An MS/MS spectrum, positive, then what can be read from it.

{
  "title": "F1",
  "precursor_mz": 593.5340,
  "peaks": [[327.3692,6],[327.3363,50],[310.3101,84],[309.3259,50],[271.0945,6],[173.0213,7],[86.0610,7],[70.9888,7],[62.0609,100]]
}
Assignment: Fragments with one fitting formula: 86.0610 C4H8NO+, 62.0609 C2H8NO+. Retention time: 1574 s.

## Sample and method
Organism or sample type: Natronolimnobius innermongolicus
Instrument: Q Exactive
Run details: strain: JCM 12255; material: archaeal cells, intact polar lipids
Data set: Lipidome of archaea From Hypersaline Lakes1
Keywords: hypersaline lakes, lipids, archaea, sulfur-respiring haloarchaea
